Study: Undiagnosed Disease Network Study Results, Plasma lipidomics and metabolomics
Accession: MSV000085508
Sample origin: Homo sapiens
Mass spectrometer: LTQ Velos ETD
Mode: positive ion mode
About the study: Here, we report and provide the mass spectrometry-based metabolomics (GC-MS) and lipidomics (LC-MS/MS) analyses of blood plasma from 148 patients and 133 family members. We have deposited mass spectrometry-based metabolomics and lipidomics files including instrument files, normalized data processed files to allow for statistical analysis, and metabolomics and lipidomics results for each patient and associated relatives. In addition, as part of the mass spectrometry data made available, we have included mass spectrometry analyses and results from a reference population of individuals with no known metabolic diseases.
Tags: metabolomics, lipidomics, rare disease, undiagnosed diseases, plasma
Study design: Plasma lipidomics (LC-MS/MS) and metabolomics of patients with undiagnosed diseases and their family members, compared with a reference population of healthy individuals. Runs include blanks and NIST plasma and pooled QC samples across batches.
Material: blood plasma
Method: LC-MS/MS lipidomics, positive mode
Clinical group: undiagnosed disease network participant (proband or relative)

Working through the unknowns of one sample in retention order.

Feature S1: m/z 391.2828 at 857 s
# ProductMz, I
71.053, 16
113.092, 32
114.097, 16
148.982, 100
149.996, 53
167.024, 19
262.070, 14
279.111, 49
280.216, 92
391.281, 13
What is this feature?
Ion formula probably C24H39O4+. A better scan would help confirm this. Some main peaks are unassigned, so the spectrum may be mixed.

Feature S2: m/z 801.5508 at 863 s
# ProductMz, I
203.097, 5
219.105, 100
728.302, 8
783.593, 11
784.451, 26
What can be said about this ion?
Ion formula probably C48H73N4O6+. A better scan would help confirm this.

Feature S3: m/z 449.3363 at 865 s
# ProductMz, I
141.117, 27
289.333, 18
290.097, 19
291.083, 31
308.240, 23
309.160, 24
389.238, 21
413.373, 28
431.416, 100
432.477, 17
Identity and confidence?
Ion formula probably C26H45N2O4+. A better scan would help confirm this. Some main peaks are unassigned, so the spectrum may be mixed.

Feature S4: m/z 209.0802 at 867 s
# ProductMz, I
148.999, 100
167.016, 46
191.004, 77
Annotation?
Composition C11H13O4+; not identified further. A better scan would help confirm this. Some main peaks are unassigned, so the spectrum may be mixed.

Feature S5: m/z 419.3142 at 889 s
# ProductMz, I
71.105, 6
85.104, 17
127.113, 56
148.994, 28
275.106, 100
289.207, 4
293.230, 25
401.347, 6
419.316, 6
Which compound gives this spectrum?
Ion formula probably C26H43O4+. A better scan would help confirm this. Some main peaks are unassigned, so the spectrum may be mixed.

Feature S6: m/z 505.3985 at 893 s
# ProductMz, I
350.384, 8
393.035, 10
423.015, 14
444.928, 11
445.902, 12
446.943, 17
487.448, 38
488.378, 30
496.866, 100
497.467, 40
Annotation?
Ion formula probably C30H53N2O4+. A better scan would help confirm this. Some main peaks are unassigned, so the spectrum may be mixed.

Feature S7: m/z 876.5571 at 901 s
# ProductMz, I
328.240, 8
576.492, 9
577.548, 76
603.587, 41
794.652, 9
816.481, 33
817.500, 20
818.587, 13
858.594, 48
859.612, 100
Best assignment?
Ion formula probably C45H83NO13P+. A better scan would help confirm this.

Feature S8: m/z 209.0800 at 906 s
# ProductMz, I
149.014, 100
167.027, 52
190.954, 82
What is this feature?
Ion formula probably C11H13O4+. Some main peaks are unassigned, so the spectrum may be mixed.

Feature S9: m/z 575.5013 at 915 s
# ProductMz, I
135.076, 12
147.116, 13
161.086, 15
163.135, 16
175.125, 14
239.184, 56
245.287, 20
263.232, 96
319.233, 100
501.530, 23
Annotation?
Ion formula probably C37H67O4+.

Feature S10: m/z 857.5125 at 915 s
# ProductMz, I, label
282.977, 100, 
575.514, 37, 
597.475, 88, 
615.518, 8, C36H71O7+
Best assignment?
Tentatively the lipid PI 34:2 (C43H79O13P, [M+Na]+). Estimated probability 0.60.

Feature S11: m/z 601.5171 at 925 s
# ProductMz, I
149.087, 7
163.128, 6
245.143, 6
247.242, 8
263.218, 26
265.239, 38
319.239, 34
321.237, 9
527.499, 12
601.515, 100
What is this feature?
Ion formula probably C39H69O4+. A better scan would help confirm this.

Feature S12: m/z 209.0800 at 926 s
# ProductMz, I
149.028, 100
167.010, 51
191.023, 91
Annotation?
Ion formula probably C11H13O4+. Some main peaks are unassigned, so the spectrum may be mixed.

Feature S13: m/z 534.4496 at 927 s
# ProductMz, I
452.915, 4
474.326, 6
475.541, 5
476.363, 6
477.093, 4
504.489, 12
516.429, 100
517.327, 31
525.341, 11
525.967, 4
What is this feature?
Ion formula probably C33H60NO4+. A better scan would help confirm this. Some main peaks are unassigned, so the spectrum may be mixed.

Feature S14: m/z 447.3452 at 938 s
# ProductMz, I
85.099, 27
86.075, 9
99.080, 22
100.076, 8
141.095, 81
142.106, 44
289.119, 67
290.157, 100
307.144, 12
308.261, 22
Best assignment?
Ion formula probably C28H47O4+. Some main peaks are unassigned, so the spectrum may be mixed.

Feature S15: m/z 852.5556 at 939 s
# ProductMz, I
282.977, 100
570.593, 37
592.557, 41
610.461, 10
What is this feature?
Ion formula probably C43H83NO13P+. This ion alone may not settle the call. Estimated probability 0.59.
